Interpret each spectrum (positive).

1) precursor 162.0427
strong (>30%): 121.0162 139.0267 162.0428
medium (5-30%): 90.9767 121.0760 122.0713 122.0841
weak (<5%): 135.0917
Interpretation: Composition C6H9KN3+; not identified further. Likely class: Diazines. Another ion of the same compound would help confirm this. (p = 0.98). Retention time: 6.9 min.
Peaks: m/z 162.0428 C6H9KN3+ (precursor) | m/z 122.0713 C6H8N3+ (HK lost) | m/z 121.0162 C4H6KN2+ (C2H3N lost)

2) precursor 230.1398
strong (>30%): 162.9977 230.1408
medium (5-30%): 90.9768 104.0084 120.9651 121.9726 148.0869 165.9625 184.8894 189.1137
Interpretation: Composition C12H16N5+; not identified further. Another ion of the same compound would help confirm this. Retention time: 7.0 min.

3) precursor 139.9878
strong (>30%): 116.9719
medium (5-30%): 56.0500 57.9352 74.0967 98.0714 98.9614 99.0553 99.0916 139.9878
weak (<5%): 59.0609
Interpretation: Likely nickel adduct ion: NiC4H6N2+. (p = 0.60). Retention time: 6.8 min.

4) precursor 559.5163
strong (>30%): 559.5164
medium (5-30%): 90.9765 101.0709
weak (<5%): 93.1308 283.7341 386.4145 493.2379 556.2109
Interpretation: Composition C34H68N2NaO2+; not identified further. Another ion of the same compound would help confirm this. Retention time: 7.1 min.

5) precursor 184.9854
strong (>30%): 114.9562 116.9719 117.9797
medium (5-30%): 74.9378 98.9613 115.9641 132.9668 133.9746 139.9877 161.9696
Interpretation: Likely inorganic or metal-containing ion. (p = 0.80). Retention time: 7.0 min.

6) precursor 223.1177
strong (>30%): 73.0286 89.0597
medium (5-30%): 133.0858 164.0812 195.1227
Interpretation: [M+H]+ of C9H18O6; best candidate, uncertain: 2-[2-[2-(2-hydroxyethoxy)ethoxy]ethoxy]ethyl formate, O=COCCOCCOCCOCCO. Likely class: Carboxylic acids and derivatives. (p = 0.54). Retention time: 7.2 min.
Peaks: m/z 195.1227 C8H19O5+ (CO lost) | m/z 133.0858 C6H13O3+ (C3H6O3 lost) | m/z 89.0597 C4H9O2+ (C5H10O4 lost) | m/z 73.0286 C3H5O2+ (C6H14O4 lost)
Possible structures for C9H18O6 [M+H]+ (probability): 2-[2-[2-(2-hydroxyethoxy)ethoxy]ethoxy]ethyl formate, O=COCCOCCOCCOCCO (0.54) | something else (0.46)

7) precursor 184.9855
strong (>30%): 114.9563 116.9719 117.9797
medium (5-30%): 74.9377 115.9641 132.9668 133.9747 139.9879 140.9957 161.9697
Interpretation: Likely inorganic or metal-containing ion. (p = 0.80). Retention time: 6.9 min.

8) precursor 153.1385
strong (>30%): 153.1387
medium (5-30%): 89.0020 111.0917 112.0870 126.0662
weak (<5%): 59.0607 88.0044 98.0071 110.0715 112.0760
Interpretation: Tentative composition C9H17N2+. Retention time: 7.2 min.

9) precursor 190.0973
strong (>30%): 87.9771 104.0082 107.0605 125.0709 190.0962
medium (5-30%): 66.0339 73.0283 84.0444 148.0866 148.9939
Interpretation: Tentative composition C10H12N3O+. Retention time: 7.1 min.

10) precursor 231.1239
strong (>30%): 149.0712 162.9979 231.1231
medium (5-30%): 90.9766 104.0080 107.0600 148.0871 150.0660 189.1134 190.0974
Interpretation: Composition C12H15N4O+; not identified further. This scan alone may not settle the call. (p = 0.97). Retention time: 7.2 min.
Peaks: m/z 231.1231 C12H15N4O+ (precursor) | m/z 190.0974 C10H12N3O+ (C2H3N lost) | m/z 189.1134 C10H13N4+ (C2H2O lost) | m/z 150.0660 C7H8N3O+ (C5H7N lost) | m/z 149.0712 C8H9N2O+ (C4H6N2 lost) | m/z 148.0871 C8H10N3+ (C4H5NO lost) | m/z 107.0600 C6H7N2+ (C6H8N2O lost)

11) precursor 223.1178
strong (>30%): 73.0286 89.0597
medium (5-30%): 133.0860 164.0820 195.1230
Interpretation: [M+H]+ of C9H18O6; best candidate, uncertain: 2-[2-[2-(2-hydroxyethoxy)ethoxy]ethoxy]ethyl formate, O=COCCOCCOCCOCCO. Likely class: Carboxylic acids and derivatives. (p = 0.54). Retention time: 7.0 min.
Peaks: m/z 195.1230 C8H19O5+ (CO lost) | m/z 133.0860 C6H13O3+ (C3H6O3 lost) | m/z 89.0597 C4H9O2+ (C5H10O4 lost) | m/z 73.0286 C3H5O2+ (C6H14O4 lost)
Possible structures for C9H18O6 [M+H]+ (probability): 2-[2-[2-(2-hydroxyethoxy)ethoxy]ethoxy]ethyl formate, O=COCCOCCOCCOCCO (0.54) | something else (0.46)

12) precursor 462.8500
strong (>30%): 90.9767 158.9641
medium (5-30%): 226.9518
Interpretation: Likely salt cluster ion: C4H8O10Cl2Na6K+. (p = 0.87). Retention time: 7.0 min.

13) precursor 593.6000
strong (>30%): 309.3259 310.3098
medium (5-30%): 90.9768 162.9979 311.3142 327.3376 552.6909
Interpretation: [M+H]+ of C38H76N2O2; probably CCCCCCCCCCCCCCCCCC(=O)NCCNC(=O)CCCCCCCCCCCCCCCCC or a near isomer. (p = 0.75). Retention time: 7.1 min.
Peaks: m/z 327.3376 C20H43N2O+ | m/z 310.3098 C20H40NO+ | m/z 309.3259 C20H41N2+
Possible structures for C38H76N2O2 [M+H]+ (probability): CCCCCCCCCCCCCCCCCC(=O)NCCNC(=O)CCCCCCCCCCCCCCCCC (0.75) | something else (0.25)

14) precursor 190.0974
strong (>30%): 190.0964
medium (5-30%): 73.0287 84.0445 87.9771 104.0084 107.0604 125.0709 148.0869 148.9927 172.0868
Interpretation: Tentative composition C10H12N3O+. (p = 0.66). Retention time: 6.9 min.
Peaks: m/z 190.0964 C10H12N3O+ (precursor) | m/z 172.0868 C10H10N3+ (H2O lost) | m/z 148.0869 C8H10N3+ (C2H2O lost) | m/z 125.0709 C6H9N2O+ (C4H3N lost) | m/z 107.0604 C6H7N2+ (C4H5NO lost) | m/z 84.0445 C4H6NO+ (C6H6N2 lost)
Possible structures for C10H11N3O [M+H]+ (probability): Cc1cc(C)n2c(=O)cc(C)nc2n1 (in silico) (0.11) | something else (0.89)

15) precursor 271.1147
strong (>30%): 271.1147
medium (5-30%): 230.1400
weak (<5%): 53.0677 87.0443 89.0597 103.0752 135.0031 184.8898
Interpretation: Likely inorganic or metal-containing ion. This scan alone may not settle the call. (p = 0.78). Retention time: 6.9 min.

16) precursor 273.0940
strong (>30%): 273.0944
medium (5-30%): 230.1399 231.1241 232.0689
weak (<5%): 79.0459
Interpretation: Composition C10H18NaO7+; not identified further. Another ion of the same compound would help confirm this. Retention time: 6.8 min.

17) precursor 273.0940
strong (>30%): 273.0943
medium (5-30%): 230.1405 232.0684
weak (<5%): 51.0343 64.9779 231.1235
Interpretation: Tentative composition C10H18NaO7+. Another ion of the same compound would help confirm this. Retention time: 7.0 min.

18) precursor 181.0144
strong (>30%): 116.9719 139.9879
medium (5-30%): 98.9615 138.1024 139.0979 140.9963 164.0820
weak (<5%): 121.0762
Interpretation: Likely nickel adduct ion: NiC6H9N3+. (p = 0.54). Retention time: 6.9 min.

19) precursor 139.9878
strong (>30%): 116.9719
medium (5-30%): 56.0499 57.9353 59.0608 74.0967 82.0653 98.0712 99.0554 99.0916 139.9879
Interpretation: Likely nickel adduct ion: NiC4H6N2+. (p = 0.60). Retention time: 7.0 min.

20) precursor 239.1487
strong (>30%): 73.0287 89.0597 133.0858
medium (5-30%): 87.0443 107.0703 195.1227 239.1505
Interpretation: Likely pentaethylene glycol, OCCOCCOCCOCCOCCO (C10H22O6, [M+H]+). Likely class: Organooxygen compounds. (p = 0.88). Retention time: 7.2 min.
Peaks: m/z 239.1505 C10H23O6+ (precursor) | m/z 195.1227 C8H19O5+ (C2H4O lost) | m/z 133.0858 C6H13O3+ (*CCOCCOCCO) | m/z 107.0703 C4H11O3+ (*OCCOCCO) | m/z 89.0597 C4H9O2+ (*CCOCCO) | m/z 87.0443 C4H7O2+ (C6H16O4 lost) | m/z 73.0287 C3H5O2+ (C7H18O4 lost)
Possible structures for C10H22O6 [M+H]+ (probability): pentaethylene glycol, OCCOCCOCCOCCOCCO (0.88) | something else (0.12)

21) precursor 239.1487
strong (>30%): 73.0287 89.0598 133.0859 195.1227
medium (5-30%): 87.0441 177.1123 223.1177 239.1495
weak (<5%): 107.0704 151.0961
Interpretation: Likely pentaethylene glycol, OCCOCCOCCOCCOCCO (C10H22O6, [M+H]+). Likely class: Organooxygen compounds. (p = 0.88). Retention time: 6.9 min.
Peaks: m/z 239.1495 C10H23O6+ (precursor) | m/z 223.1177 C9H19O6+ (CH4 lost) | m/z 195.1227 C8H19O5+ (C2H4O lost) | m/z 177.1123 C8H17O4+ (*CCOCCOCCOCCO) | m/z 151.0961 C6H15O4+ (*OCCOCCOCCO) | m/z 133.0859 C6H13O3+ (*CCOCCOCCO) | m/z 107.0704 C4H11O3+ (*OCCOCCO) | m/z 89.0598 C4H9O2+ (*CCOCCO) | m/z 87.0441 C4H7O2+ (C6H16O4 lost) | m/z 73.0287 C3H5O2+ (C7H18O4 lost)
Possible structures for C10H22O6 [M+H]+ (probability): pentaethylene glycol, OCCOCCOCCOCCOCCO (0.88) | something else (0.12)

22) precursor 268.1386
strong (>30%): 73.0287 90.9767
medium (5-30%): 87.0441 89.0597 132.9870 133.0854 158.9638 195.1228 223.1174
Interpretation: Ion C10H22NO7+, likely [M+NH4]+ of C10H18O7; structure open. Likely class: Carboxylic acids and derivatives. This scan alone may not settle the call. (p = 0.86). Retention time: 7.1 min.
Peaks: m/z 223.1174 C9H19O6+ (CH3NO lost) | m/z 195.1228 C8H19O5+ (C2H3NO2 lost) | m/z 133.0854 C6H13O3+ (C4H9NO4 lost) | m/z 89.0597 C4H9O2+ (C6H13NO5 lost) | m/z 87.0441 C4H7O2+ (C6H15NO5 lost) | m/z 73.0287 C3H5O2+ (C7H17NO5 lost)
Possible structures for C10H18O7 [M+NH4]+ (probability): 2-[2-[2-(2-formyloxyethoxy)ethoxy]ethoxy]ethyl formate, O=COCCOCCOCCOCCOC=O (0.36) | O=CC(=O)OCCOCCOCCOCCO (in silico) (0.05) | something else (0.59)

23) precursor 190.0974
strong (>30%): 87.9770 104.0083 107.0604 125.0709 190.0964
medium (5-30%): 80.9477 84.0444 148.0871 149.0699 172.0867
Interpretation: Tentative composition C10H12N3O+. Retention time: 7.2 min.

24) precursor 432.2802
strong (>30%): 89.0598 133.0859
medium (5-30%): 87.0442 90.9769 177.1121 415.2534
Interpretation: Likely Nonaethylene glycol, OCCOCCOCCOCCOCCOCCOCCOCCOCCO (C18H38O10, [M+NH4]+). Likely class: Organooxygen compounds. (p = 0.88). Retention time: 7.3 min.
Peaks: m/z 415.2534 C18H39O10+ (NH3 lost) | m/z 177.1121 C8H17O4+ (*CCOCCOCCOCCO) | m/z 133.0859 C6H13O3+ (*CCOCCOCCO) | m/z 89.0598 C4H9O2+ (*CCOCCO) | m/z 87.0442 C4H7O2+
Possible structures for C18H38O10 [M+NH4]+ (probability): Nonaethylene glycol, OCCOCCOCCOCCOCCOCCOCCOCCOCCO (0.88) | something else (0.12)

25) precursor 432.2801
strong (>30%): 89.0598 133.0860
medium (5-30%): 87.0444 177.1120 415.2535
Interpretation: Likely Nonaethylene glycol, OCCOCCOCCOCCOCCOCCOCCOCCOCCO (C18H38O10, [M+NH4]+). Likely class: Organooxygen compounds. (p = 0.88). Retention time: 6.9 min.
Peaks: m/z 415.2535 C18H39O10+ (NH3 lost) | m/z 177.1120 C8H17O4+ (*CCOCCOCCOCCO) | m/z 133.0860 C6H13O3+ (*CCOCCOCCO) | m/z 89.0598 C4H9O2+ (*CCOCCO) | m/z 87.0444 C4H7O2+
Possible structures for C18H38O10 [M+NH4]+ (probability): Nonaethylene glycol, OCCOCCOCCOCCOCCOCCOCCOCCOCCO (0.88) | something else (0.12)

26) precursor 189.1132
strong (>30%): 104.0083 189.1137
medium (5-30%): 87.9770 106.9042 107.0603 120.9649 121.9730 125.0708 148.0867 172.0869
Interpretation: Tentative composition C10H13N4+. Retention time: 7.2 min.

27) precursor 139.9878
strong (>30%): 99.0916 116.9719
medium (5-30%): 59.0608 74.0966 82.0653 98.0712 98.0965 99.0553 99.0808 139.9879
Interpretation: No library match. No confident formula. Retention time: 7.2 min.

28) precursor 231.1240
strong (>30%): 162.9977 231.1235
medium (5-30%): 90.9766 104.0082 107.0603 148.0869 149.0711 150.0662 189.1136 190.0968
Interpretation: Composition C12H15N4O+; not identified further. This scan alone may not settle the call. (p = 0.97). Retention time: 7.0 min.
Peaks: m/z 231.1235 C12H15N4O+ (precursor) | m/z 190.0968 C10H12N3O+ (C2H3N lost) | m/z 189.1136 C10H13N4+ (C2H2O lost) | m/z 150.0662 C7H8N3O+ (C5H7N lost) | m/z 149.0711 C8H9N2O+ (C4H6N2 lost) | m/z 148.0869 C8H10N3+ (C4H5NO lost) | m/z 107.0603 C6H7N2+ (C6H8N2O lost)

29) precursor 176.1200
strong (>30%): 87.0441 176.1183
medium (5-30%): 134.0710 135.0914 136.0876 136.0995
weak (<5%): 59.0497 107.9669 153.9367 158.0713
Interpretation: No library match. No confident formula. Retention time: 6.9 min.

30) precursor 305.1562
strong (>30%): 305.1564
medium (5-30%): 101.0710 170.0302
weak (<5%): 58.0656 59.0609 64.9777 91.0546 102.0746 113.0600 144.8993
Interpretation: Composition C12H26NaO7+; not identified further. Another ion of the same compound would help confirm this. Retention time: 7.1 min.

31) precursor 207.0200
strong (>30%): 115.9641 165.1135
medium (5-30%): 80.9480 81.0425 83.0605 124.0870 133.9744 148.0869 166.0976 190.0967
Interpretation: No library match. No confident formula. Retention time: 7.0 min.

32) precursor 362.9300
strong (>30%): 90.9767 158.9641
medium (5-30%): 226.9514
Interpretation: Likely salt cluster ion: C2H9O10SNa6+. (p = 0.97). Retention time: 7.1 min.

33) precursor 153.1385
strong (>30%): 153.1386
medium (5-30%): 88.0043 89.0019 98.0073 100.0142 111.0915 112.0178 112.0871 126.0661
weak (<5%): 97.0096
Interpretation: Tentative composition C9H17N2+. This scan alone may not settle the call. Retention time: 7.0 min.

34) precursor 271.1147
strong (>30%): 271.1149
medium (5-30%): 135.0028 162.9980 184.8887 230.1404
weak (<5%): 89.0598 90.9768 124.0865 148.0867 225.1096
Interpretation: Likely inorganic or metal-containing ion. This scan alone may not settle the call. (p = 0.78). Retention time: 7.1 min.

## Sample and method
Source given for the study: environmental samples
Mass spectrometer: Q Exactive
Study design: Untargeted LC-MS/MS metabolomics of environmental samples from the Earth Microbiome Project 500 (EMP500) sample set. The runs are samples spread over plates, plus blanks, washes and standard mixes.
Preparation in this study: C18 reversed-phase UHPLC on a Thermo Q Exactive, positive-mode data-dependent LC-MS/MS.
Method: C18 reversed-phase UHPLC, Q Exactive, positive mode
Study: EMP 500 Metabolomics
